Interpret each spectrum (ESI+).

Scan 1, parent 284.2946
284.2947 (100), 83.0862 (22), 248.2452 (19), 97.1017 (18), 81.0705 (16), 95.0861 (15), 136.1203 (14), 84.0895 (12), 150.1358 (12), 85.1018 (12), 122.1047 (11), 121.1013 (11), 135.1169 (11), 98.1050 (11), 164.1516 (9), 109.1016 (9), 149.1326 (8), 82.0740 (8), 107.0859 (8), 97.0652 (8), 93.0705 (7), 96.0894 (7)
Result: Ion formula C18H38NO+; adduct and structure open. Eluted at 417 s.

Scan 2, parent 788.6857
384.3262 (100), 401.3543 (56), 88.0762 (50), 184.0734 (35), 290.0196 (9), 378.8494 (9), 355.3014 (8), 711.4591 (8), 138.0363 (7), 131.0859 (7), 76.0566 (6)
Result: Low-mass fragments fit 131.0859 C10H11+, 88.0762 C4H10NO+. Eluted at 421 s.

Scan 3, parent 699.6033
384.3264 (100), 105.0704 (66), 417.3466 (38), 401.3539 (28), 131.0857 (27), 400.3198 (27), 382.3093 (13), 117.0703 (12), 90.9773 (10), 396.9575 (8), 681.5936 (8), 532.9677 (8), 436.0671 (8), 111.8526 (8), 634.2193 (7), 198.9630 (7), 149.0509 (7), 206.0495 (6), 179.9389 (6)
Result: Low-mass fragments fit 131.0857 C10H11+, 117.0703 C9H9+, 105.0704 C8H9+. Eluted at 424 s.

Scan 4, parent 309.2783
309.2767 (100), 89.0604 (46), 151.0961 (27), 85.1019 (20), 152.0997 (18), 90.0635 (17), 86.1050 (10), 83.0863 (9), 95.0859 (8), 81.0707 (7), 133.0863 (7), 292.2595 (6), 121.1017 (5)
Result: Low-mass fragments fit 121.1017 C9H13+, 95.0859 C7H11+, 89.0604 C4H9O2+, 85.1019 C6H13+, 83.0863 C6H11+, 81.0707 C6H9+. Eluted at 424 s.

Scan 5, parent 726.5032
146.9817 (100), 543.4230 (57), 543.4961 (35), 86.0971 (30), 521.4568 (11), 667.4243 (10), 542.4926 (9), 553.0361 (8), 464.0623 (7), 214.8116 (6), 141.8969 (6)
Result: Probably PC 30:1, C38H74NO8P, as [M+Na]+. Estimated probability 0.75. Eluted at 438 s.
Peak assignments: 86.0971: C5H12N+ | 146.9817: C2H5NaO4P+ | 542.4926: C34H65NNaO2+

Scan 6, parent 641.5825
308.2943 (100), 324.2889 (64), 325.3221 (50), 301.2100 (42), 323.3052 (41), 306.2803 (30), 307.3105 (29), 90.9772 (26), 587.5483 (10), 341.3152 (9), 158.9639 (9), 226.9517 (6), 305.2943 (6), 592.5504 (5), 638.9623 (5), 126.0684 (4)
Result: Ion formula C38H77N2O5+; adduct and structure open. Another ion of the same compound would help confirm this. Eluted at 439 s.

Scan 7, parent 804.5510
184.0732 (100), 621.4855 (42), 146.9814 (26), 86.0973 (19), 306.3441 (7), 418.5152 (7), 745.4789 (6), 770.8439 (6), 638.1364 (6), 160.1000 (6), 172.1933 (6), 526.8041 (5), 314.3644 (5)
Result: Probably PC 38:7, C46H78NO8P, as [M+H]+. A better scan would help confirm this. Estimated probability 0.75. Eluted at 442 s.
Peak assignments: 86.0973: C5H12N+ | 184.0732: C5H15NO4P+

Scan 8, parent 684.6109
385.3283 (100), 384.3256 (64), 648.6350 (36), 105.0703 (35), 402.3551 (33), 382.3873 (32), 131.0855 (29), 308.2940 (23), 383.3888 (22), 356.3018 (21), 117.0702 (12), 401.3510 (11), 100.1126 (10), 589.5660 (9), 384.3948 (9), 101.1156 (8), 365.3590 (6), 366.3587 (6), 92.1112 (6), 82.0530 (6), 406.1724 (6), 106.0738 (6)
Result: Low-mass fragments fit 117.0702 C9H9+, 105.0703 C8H9+, 100.1126 C6H14N+. Eluted at 445 s.

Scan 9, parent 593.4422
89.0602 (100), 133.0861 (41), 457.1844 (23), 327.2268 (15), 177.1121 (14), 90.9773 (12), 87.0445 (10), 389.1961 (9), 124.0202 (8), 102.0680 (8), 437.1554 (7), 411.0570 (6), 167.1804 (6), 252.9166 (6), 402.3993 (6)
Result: Low-mass fragments fit 167.1804 C12H23+, 133.0861 C6H13O3+, 89.0602 C4H9O2+, 87.0445 C4H7O2+. Eluted at 445 s.

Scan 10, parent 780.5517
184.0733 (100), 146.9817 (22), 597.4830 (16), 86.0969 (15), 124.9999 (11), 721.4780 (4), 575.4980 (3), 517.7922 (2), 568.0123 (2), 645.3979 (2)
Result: Probably PC 36:5, C44H78NO8P, as [M+H]+. Estimated probability 0.82. Eluted at 454 s.
Peak assignments: 86.0969: C5H12N+ | 124.9999: C2H6O4P+ | 184.0733: C5H15NO4P+

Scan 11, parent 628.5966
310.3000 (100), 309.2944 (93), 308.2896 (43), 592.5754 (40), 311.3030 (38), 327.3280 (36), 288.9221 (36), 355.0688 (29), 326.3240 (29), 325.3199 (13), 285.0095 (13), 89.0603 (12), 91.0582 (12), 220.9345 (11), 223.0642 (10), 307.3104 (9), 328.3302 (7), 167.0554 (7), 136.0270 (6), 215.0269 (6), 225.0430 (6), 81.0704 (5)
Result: Low-mass fragments fit 89.0603 C4H9O2+, 81.0704 C6H9+. Eluted at 455 s.

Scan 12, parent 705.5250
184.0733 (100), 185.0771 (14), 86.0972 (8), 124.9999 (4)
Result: Probably PC 30:1, C38H74NO8P, as [M+H]+. The selected precursor is its M+1 isotope peak. Estimated probability 0.72. Eluted at 456 s.

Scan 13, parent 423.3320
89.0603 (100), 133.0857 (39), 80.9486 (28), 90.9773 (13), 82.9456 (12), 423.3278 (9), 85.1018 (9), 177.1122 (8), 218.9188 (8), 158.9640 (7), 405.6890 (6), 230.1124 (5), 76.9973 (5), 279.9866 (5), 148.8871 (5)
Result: Best ion formula, uncertain: C22H47O7+. Another ion of the same compound would help confirm this. Estimated probability 0.76. Eluted at 463 s.
Peak assignments: 85.1018: C6H13+ | 89.0603: C4H9O2+ | 133.0857: C6H13O3+ | 177.1122: C8H17O4+

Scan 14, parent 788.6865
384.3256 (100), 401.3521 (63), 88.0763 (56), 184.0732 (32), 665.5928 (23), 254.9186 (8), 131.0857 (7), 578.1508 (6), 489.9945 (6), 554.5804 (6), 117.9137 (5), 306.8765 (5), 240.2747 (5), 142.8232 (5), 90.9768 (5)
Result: Low-mass fragments fit 131.0857 C10H11+, 88.0763 C4H10NO+. Eluted at 465 s.

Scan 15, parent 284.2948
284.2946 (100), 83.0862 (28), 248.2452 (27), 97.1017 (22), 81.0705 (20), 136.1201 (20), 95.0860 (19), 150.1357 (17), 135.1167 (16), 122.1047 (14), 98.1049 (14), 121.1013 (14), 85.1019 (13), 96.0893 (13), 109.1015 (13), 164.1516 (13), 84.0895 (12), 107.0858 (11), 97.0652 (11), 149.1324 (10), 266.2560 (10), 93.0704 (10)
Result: Ion formula C18H38NO+; adduct and structure open. Eluted at 471 s.

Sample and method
Sample origin: Homo sapiens
Acquired on: Exactive (Thermo Scientific)
Study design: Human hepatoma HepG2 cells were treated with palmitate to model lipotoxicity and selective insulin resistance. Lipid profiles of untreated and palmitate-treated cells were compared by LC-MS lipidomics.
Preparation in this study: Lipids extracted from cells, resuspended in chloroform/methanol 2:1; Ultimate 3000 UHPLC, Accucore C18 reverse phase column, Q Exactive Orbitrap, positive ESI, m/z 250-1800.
Treatment: palmitate
Extract: chloroform/methanol
Material: hepatoma cells
Strain: HepG2
Study: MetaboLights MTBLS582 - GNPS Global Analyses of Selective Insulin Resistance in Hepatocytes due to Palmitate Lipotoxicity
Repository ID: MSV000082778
